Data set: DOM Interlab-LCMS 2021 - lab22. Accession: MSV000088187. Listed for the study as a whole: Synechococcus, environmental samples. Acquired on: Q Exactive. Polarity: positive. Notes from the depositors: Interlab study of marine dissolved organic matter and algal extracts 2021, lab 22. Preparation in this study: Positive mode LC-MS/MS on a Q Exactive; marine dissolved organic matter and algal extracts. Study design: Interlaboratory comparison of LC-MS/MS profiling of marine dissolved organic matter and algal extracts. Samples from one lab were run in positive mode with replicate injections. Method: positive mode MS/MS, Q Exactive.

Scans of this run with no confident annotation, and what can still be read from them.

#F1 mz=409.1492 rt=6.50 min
211.1121 = 40 C15H15O+
215.0704 = 24 C13H11O3+
239.0705 = 22
273.1128 = 21 C16H17O4+
285.1126 = 51 C17H17O4+
299.1277 = 35 C18H19O4+
317.1019 = 39 C17H17O6+ (C3H8O3 lost)
331.1180 = 52 C18H19O6+ (C2H6O3 lost)
345.1333 = 36 C19H21O6+ (CH2O2 + H2O lost)
363.1444 = 56 C19H23O7+ (CH2O2 lost)
373.1287 = 37 C20H21O7+ (2 H2O lost)
377.1347 = 100
391.1492 = 74
409.1519 = 60 C20H25O9+ precursor
Annotation?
Best ion formula, uncertain: C20H25O9+. (p = 0.87)

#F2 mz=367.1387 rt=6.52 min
173.0966 = 53 C12H13O+
175.0759 = 47 C11H11O2+
189.0914 = 57 C12H13O2+
201.0916 = 44 C13H13O2+
229.0863 = 50 C14H13O3+
233.1177 = 52 C14H17O3+
243.1024 = 66 C15H15O3+
247.0969 = 55 C14H15O4+
271.0970 = 71 C16H15O4+ (C2H8O4 lost)
285.1124 = 62 C17H17O4+ (CH6O4 lost)
289.1053 = 79
303.1213 = 100
335.1255 = 94
349.1417 = 72
Which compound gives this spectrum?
Best ion formula, uncertain: C18H23O8+. (p = 0.89)

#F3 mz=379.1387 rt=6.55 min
185.0960 = 66 C13H13O+
187.1121 = 59 C13H15O+
227.1071 = 72 C15H15O2+
245.1171 = 60 C15H17O3+
255.1010 = 90 C16H15O3+
259.0965 = 62 C15H15O4+
271.1327 = 61 C17H19O3+
273.1112 = 89 C16H17O4+
287.1280 = 60 C17H19O4+ (C2H4O4 lost)
315.1233 = 100 C18H19O5+ (CH2O2 + H2O lost)
333.1316 = 100
343.1179 = 65 C19H19O6+ (2 H2O lost)
347.1240 = 71
361.1280 = 65 C19H21O7+ (H2O lost)
Annotation?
Ion C19H23O8+, likely [M+H]+ of C19H22O8; structure open. (p = 0.81)

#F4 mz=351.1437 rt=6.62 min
189.0916 = 46 C12H13O2+
201.0914 = 46 C13H13O2+
231.1015 = 43 C14H15O3+
241.1225 = 44 C16H17O2+
245.0810 = 51 C14H13O4+
245.1174 = 57 C15H17O3+
259.0969 = 63 C15H15O4+ (C3H8O3 lost)
259.1333 = 46 C16H19O3+ (C2H4O4 lost)
273.1124 = 43 C16H17O4+ (C2H6O3 lost)
287.1281 = 52 C17H19O4+ (CH2O2 + H2O lost)
305.1021 = 40 C16H17O6+ (C2H6O lost)
305.1362 = 57
319.1288 = 100
333.1336 = 54 C18H21O6+ (H2O lost)
Identity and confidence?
Ion C18H23O7+, likely [M+H]+ of C18H22O7; structure open. (p = 0.92)

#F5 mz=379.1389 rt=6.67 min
173.0963 = 72 C12H13O+
189.0912 = 72 C12H13O2+
201.0914 = 69 C13H13O2+
213.0914 = 72 C14H13O2+
241.1223 = 72 C16H17O2+
255.1017 = 77 C16H15O3+
269.1178 = 78 C17H17O3+
273.1121 = 73 C16H17O4+
301.1069 = 63 C17H17O5+ (C2H6O3 lost)
315.1228 = 66 C18H19O5+ (CH2O2 + H2O lost)
333.1312 = 97
347.1269 = 100
347.1602 = 69
379.1389 = 84 C19H23O8+ precursor
Which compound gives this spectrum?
Best ion formula, uncertain: C19H23O8+. (p = 0.84)

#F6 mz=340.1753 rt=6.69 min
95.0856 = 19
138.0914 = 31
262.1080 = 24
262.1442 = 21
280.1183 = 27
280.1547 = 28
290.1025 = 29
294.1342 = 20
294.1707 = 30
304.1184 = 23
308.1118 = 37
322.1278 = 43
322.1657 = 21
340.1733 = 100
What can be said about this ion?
Neutral losses: H2O to 322.1657, CH2O2 to 294.1707, C2H6O to 294.1342, C2H4O2 to 280.1547. Low-mass fragments fit 138.0914 C8H12NO+, 95.0856 C7H11+. No formula scored well. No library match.

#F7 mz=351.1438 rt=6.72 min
157.1014 = 44 C12H13+
166.0864 = 48
173.0964 = 44 C12H13O+
189.0912 = 38 C12H13O2+
201.0911 = 47 C13H13O2+
213.0911 = 47 C14H13O2+
227.1071 = 46 C15H15O2+
231.1019 = 54 C14H15O3+
245.1173 = 51 C15H17O3+
273.1103 = 52
277.1197 = 50
287.1278 = 88 C17H19O4+ (CH2O2 + H2O lost)
305.1384 = 46 C17H21O5+ (CH2O2 lost)
319.1302 = 100
What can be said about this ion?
Ion C18H23O7+, likely [M+H]+ of C18H22O7; structure open. (p = 0.88)

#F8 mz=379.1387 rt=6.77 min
157.1014 = 62 C12H13+
199.1121 = 54 C14H15O+
227.1069 = 70 C15H15O2+
241.1224 = 61 C16H17O2+
245.1177 = 60 C15H17O3+
273.1122 = 62 C16H17O4+
287.1278 = 75 C17H19O4+ (C2H4O4 lost)
297.1119 = 50 C18H17O4+ (CH6O4 lost)
301.1068 = 60 C17H17O5+ (C2H6O3 lost)
315.1212 = 94
333.1330 = 63 C18H21O6+ (CH2O2 lost)
343.1176 = 51 C19H19O6+ (2 H2O lost)
361.1398 = 81
379.1378 = 100 C19H23O8+ precursor
What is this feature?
Ion formula C19H23O8+; adduct and structure open. (p = 1.00)

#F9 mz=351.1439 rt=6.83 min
187.1122 = 21 C13H15O+
189.0914 = 20 C12H13O2+
199.0757 = 20 C13H11O2+
199.1120 = 20 C14H15O+
215.1072 = 21 C14H15O2+
217.0862 = 20 C13H13O3+
255.1021 = 22 C16H15O3+ (C2H8O4 lost)
259.1334 = 23 C16H19O3+ (C2H4O4 lost)
277.1188 = 100
287.1277 = 30 C17H19O4+ (CH2O2 + H2O lost)
305.1379 = 35 C17H21O5+ (CH2O2 lost)
319.1302 = 77
333.1303 = 46
351.1430 = 37 C18H23O7+ precursor
Identity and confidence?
Ion C18H23O7+, likely [M+H]+ of C18H22O7; structure open. (p = 0.92)

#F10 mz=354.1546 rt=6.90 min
124.0756 = 22 C7H10NO+
162.0915 = 20 C10H12NO+
187.0964 = 24 C9H15O4+
248.0913 = 11 C13H14NO4+
276.0864 = 20 C14H14NO5+ (C3H10O2 lost)
276.1228 = 26 C15H18NO4+ (C2H6O3 lost)
294.1329 = 17 C15H20NO5+ (C2H4O2 lost)
308.1489 = 33 C16H22NO5+ (CH2O2 lost)
319.1176 = 21 C17H19O6+ (H2O + NH3 lost)
322.1282 = 53 C16H20NO6+ (CH4O lost)
336.1086 = 33
336.1422 = 46
337.1281 = 22 C17H21O7+ (NH3 lost)
354.1545 = 100 C17H24NO7+ precursor
Best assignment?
Ion C17H24NO7+, likely [M+H]+ of C17H23NO7; structure open. (p = 0.84)

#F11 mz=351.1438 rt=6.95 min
161.0963 = 60 C11H13O+
173.0964 = 67 C12H13O+
213.0912 = 60 C14H13O2+
217.0863 = 58 C13H13O3+
227.1068 = 74 C15H15O2+
231.1015 = 73 C14H15O3+
245.1171 = 79 C15H17O3+
273.1112 = 75 C16H17O4+ (C2H6O3 lost)
287.1280 = 71 C17H19O4+ (CH2O2 + H2O lost)
305.1367 = 91
319.1116 = 100
319.1292 = 66
333.1332 = 99 C18H21O6+ (H2O lost)
351.1411 = 72 C18H23O7+ precursor
Best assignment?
Ion C18H23O7+, likely [M+H]+ of C18H22O7; structure open. This scan alone may not settle the call. (p = 0.91)

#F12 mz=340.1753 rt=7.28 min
119.0857 = 26 C9H11+
175.1118 = 42 C12H15O+
202.1228 = 21 C13H16NO+
203.1065 = 40 C13H15O2+
234.1126 = 26 C13H16NO3+
248.0917 = 24
262.1078 = 28 C14H16NO4+ (C3H10O2 lost)
280.1173 = 45 C14H18NO5+ (C3H8O lost)
290.1022 = 26
294.1703 = 35 C16H24NO4+ (CH2O2 lost)
308.1127 = 65
308.1490 = 22 C16H22NO5+ (CH4O lost)
322.1281 = 47
340.1738 = 100 C17H26NO6+ precursor
What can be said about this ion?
Ion formula C17H26NO6+; adduct and structure open. (p = 0.94)

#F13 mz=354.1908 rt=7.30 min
88.0394 = 25 C3H6NO2+
95.0855 = 29 C7H11+
276.1230 = 23 C15H18NO4+ (C3H10O2 lost)
291.1227 = 20 C16H19O5+ (C2H9NO lost)
294.1340 = 16 C15H20NO5+ (C3H8O lost)
304.1183 = 17
308.1490 = 20 C16H22NO5+ (C2H6O lost)
308.1856 = 79 C17H26NO4+ (CH2O2 lost)
319.1179 = 20
322.0923 = 16
322.1286 = 36
336.1429 = 29
337.1275 = 21
354.1901 = 100 C18H28NO6+ precursor
What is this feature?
Ion C18H28NO6+, likely [M+H]+ of C18H27NO6; structure open. (p = 0.86)

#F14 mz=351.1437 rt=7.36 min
173.0963 = 56 C12H13O+
187.1122 = 46 C13H15O+
189.0911 = 59 C12H13O2+
199.1119 = 39 C14H15O+
203.1069 = 39 C13H15O2+
227.1066 = 56 C15H15O2+
231.1017 = 56 C14H15O3+
245.1173 = 54 C15H17O3+
259.1334 = 40 C16H19O3+ (C2H4O4 lost)
273.1122 = 45 C16H17O4+ (C2H6O3 lost)
287.1275 = 75 C17H19O4+ (CH2O2 + H2O lost)
305.1376 = 60 C17H21O5+ (CH2O2 lost)
333.1318 = 73
351.1441 = 100 C18H23O7+ precursor
Which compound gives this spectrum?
Ion C18H23O7+, likely [M+H]+ of C18H22O7; structure open. (p = 0.81)

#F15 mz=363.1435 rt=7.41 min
225.0911 = 33 C15H13O2+
229.0860 = 31 C14H13O3+
229.1225 = 37 C15H17O2+
239.1069 = 30 C16H15O2+
243.1019 = 32 C15H15O3+
243.1382 = 35 C16H19O2+
257.1173 = 49 C16H17O3+
271.1332 = 35 C17H19O3+ (C2H4O4 lost)
285.1123 = 29 C17H17O4+ (C2H6O3 lost)
299.1279 = 35 C18H19O4+ (CH2O2 + H2O lost)
303.1227 = 34 C17H19O5+ (C2H4O2 lost)
317.1388 = 37 C18H21O5+ (CH2O2 lost)
345.1302 = 54
363.1440 = 100 C19H23O7+ precursor
What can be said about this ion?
Ion C19H23O7+, likely [M+H]+ of C19H22O7; structure open. (p = 0.89)

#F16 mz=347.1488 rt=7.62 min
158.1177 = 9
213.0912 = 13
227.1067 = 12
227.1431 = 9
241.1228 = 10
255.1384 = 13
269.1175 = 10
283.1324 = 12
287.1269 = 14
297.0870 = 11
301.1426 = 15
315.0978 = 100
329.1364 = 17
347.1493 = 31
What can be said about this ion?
Ion formula C19H23O6+; adduct and structure open.

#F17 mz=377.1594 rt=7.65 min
183.1171 = 28 C14H15+
225.0911 = 28 C15H13O2+
257.1165 = 43 C16H17O3+
271.0968 = 35 C16H15O4+
271.1326 = 36 C17H19O3+
285.1119 = 28 C17H17O4+ (C3H8O3 lost)
299.1278 = 38 C18H19O4+ (C2H6O3 lost)
313.1425 = 46 C19H21O4+ (CH2O2 + H2O lost)
317.1367 = 41
331.1181 = 28 C18H19O6+ (C2H6O lost)
331.1539 = 35 C19H23O5+ (CH2O2 lost)
359.1122 = 36
359.1475 = 64
377.1604 = 100 C20H25O7+ precursor
Annotation?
Ion C20H25O7+, likely [M+H]+ of C20H24O7; structure open. (p = 0.72)

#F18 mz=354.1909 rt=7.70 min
88.0393 = 100 C3H6NO2+
95.0856 = 18 C7H11+
175.1118 = 36 C12H15O+
203.1067 = 50 C13H15O2+
235.1326 = 9 C14H19O3+
276.1231 = 24 C15H18NO4+ (C3H10O2 lost)
294.1340 = 17 C15H20NO5+ (C3H8O lost)
294.1704 = 16 C16H24NO4+ (C2H4O2 lost)
308.1503 = 19 C16H22NO5+ (C2H6O lost)
319.1542 = 18 C18H23O5+ (H2O + NH3 lost)
322.1277 = 45
336.1462 = 16
337.1283 = 20
354.1903 = 77 C18H28NO6+ precursor
Identity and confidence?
Ion C18H28NO6+, likely [M+H]+ of C18H27NO6; structure open. (p = 0.87)

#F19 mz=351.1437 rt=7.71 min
161.0963 = 41 C11H13O+
185.0959 = 56 C13H13O+
203.1067 = 54 C13H15O2+
217.0868 = 42 C13H13O3+
227.1068 = 48 C15H15O2+
245.1176 = 59 C15H17O3+
273.1119 = 68 C16H17O4+ (C2H6O3 lost)
279.9461 = 100
287.1274 = 64 C17H19O4+ (CH2O2 + H2O lost)
291.1217 = 53 C16H19O5+ (C2H4O2 lost)
305.1377 = 57 C17H21O5+ (CH2O2 lost)
319.1146 = 44
333.1326 = 72 C18H21O6+ (H2O lost)
351.1436 = 82 C18H23O7+ precursor
Annotation?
Ion C18H23O7+, likely [M+H]+ of C18H22O7; structure open. (p = 0.90)

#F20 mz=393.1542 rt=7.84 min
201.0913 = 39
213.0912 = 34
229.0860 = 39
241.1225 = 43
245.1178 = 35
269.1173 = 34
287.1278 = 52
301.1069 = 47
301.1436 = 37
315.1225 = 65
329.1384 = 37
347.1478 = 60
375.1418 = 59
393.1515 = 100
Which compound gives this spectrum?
Neutral losses: CH2O2 to 347.1478, CH2O2 + H2O to 329.1384, C6H12O6 to 213.0912. No formula scored well. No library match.

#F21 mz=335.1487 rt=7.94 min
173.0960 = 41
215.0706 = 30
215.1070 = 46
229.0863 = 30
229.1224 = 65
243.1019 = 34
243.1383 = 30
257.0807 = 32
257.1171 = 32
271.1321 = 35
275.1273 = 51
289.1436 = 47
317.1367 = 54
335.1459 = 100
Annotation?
Neutral losses: CH2O2 to 289.1436, C2H4O2 to 275.1273, CH2O2 + H2O to 271.1321, C6H10O5 to 173.0960. No formula scored well. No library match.

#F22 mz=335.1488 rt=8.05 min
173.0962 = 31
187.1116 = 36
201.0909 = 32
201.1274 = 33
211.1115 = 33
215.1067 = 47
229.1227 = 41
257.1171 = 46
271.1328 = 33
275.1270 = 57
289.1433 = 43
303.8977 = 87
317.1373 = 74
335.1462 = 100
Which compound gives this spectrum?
Neutral losses: H2O to 317.1373, CH2O2 to 289.1433, C2H4O2 to 275.1270, CH2O2 + H2O to 271.1328. No formula scored well. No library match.

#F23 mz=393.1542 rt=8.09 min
213.0912 = 29 C14H13O2+
227.1073 = 37 C15H15O2+
255.1018 = 29 C16H15O3+
269.1173 = 34 C17H17O3+
287.1282 = 37 C17H19O4+
301.1434 = 30 C18H21O4+ (C2H4O4 lost)
315.1213 = 50
315.1598 = 30 C19H23O4+ (CH2O4 lost)
329.1384 = 41 C19H21O5+ (CH2O2 + H2O lost)
333.1332 = 38 C18H21O6+ (C2H4O2 lost)
347.1483 = 48 C19H23O6+ (CH2O2 lost)
361.1282 = 37 C19H21O7+ (CH4O lost)
375.1425 = 63
393.1528 = 100 C20H25O8+ precursor
What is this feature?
Ion C20H25O8+, likely [M+H]+ of C20H24O8; structure open. (p = 0.89)

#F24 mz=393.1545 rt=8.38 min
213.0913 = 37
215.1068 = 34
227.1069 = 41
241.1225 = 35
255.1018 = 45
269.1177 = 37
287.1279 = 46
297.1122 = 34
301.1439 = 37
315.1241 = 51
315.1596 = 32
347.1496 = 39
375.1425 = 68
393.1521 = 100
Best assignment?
Neutral losses: CH2O2 to 347.1496, C6H12O6 to 213.0913. No formula scored well. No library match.

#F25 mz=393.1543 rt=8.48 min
227.1069 = 40 C15H15O2+
229.1222 = 35 C15H17O2+
241.1226 = 39 C16H17O2+
255.1017 = 38 C16H15O3+
269.1175 = 36 C17H17O3+
273.1124 = 35 C16H17O4+
287.1276 = 44 C17H19O4+
301.1434 = 37 C18H21O4+ (C2H4O4 lost)
315.1233 = 54 C18H19O5+ (C2H6O3 lost)
329.1384 = 38 C19H21O5+ (CH2O2 + H2O lost)
347.1479 = 47 C19H23O6+ (CH2O2 lost)
375.1444 = 51 C20H23O7+ (H2O lost)
375.1803 = 53
393.1533 = 100 C20H25O8+ precursor
Identity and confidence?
Ion C20H25O8+, likely [M+H]+ of C20H24O8; structure open. (p = 0.72).
Candidates for C20H24O8 [M+H]+, with the chance of each: CC1C(=O)OC2CC34C5CC(C(C)(C)C)C36C(OC(=O)C6O)OC4(C(=O)O5)C21, p=7%; CC1C(=O)OC2CC34C5CC(C(C)(C)C)C36CC(=O)OC6OC4(C(=O)O5)C21O, p=7%; CC1C(C)C23C(OC(=O)C2O)OC24C(=O)OC1C32C(C)C1OC(=O)C(C)C14C, p=6%; CC1=CC(=O)C(O)C2(C)C1CC1OC(=O)C(C)C(CC(=O)O)C13COC(=O)C23, p=6%; CC1C(=O)OC2C1C13OC4OC(=O)CC45C(C(C)(C)C)CC(OC1=O)C35C2O, p=5%; not listed, p=69%

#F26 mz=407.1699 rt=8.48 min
109.0650 = 27 C7H9O+
213.0913 = 27 C14H13O2+
231.1022 = 27 C14H15O3+
255.1017 = 36 C16H15O3+
269.0812 = 33
283.1335 = 30 C18H19O3+
301.1435 = 36 C18H21O4+
311.1279 = 37 C19H19O4+ (C2H8O4 lost)
329.1389 = 43 C19H21O5+ (C2H6O3 lost)
343.1551 = 31 C20H23O5+ (CH2O2 + H2O lost)
357.1332 = 30 C20H21O6+ (CH6O2 lost)
371.1495 = 30 C21H23O6+ (2 H2O lost)
389.1579 = 49
407.1697 = 100 C21H27O8+ precursor
Identity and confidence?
Ion C21H27O8+, likely [M+H]+ of C21H26O8; structure open. (p = 0.87).
Candidates for C21H26O8 [M+H]+, with the chance of each: Ailantinol A, COC(=O)C(C)C1CC(=O)OC2CC3C(C)=CC(=O)C(O)C3(C)C3C(=O)OCC213, p=21%; COC(=O)CC1C(C)C(=O)OC2CC3C(C)=CC(=O)C(O)C3(C)C3C(=O)OCC213, p=4%; not listed, p=75%

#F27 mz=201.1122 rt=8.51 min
81.0700 = 15 C6H9+
95.0855 = 30 C7H11+
105.0700 = 24 C8H9+ (C2H8O4 lost)
113.0597 = 19 C6H9O2+ (C4H8O2 lost)
123.0805 = 100 C8H11O+ (C2H6O3 lost)
141.0913 = 11 C8H13O2+ (C2H4O2 lost)
145.0650 = 11
145.1013 = 18
151.0755 = 89 C9H11O2+ (CH6O2 lost)
155.0861 = 10
159.0808 = 12
169.0860 = 13 C9H13O3+ (CH4O lost)
173.0961 = 27
173.1329 = 11
What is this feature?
Ion C10H17O4+, likely [M+H]+ of C10H16O4; structure open. (p = 0.85)

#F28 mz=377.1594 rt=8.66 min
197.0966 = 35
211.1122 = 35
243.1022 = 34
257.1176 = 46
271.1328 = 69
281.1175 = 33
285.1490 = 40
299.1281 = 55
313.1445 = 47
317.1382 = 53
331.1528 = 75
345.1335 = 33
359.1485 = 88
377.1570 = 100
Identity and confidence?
Neutral losses: H2O to 359.1485, C2H4O2 to 317.1382, CH2O2 + H2O to 313.1445, C6H12O6 to 197.0966. No formula scored well. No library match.

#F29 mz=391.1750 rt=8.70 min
149.0231 = 42 C8H5O3+
239.1070 = 32 C16H15O2+
257.1175 = 29 C16H17O3+
267.1385 = 31 C18H19O2+
285.1126 = 31 C17H17O4+
299.1281 = 41 C18H19O4+ (C3H8O3 lost)
313.1067 = 29 C18H17O5+ (C3H10O2 lost)
313.1434 = 54 C19H21O4+ (C2H6O3 lost)
327.1602 = 30 C20H23O4+ (CH2O2 + H2O lost)
331.1182 = 27 C18H19O6+ (C3H8O lost)
331.1546 = 39 C19H23O5+ (C2H4O2 lost)
359.1493 = 27 C20H23O6+ (CH4O lost)
373.1621 = 45
391.1736 = 100 C21H27O7+ precursor
What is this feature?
Ion C21H27O7+, likely [M+H]+ of C21H26O7; structure open. (p = 0.87)
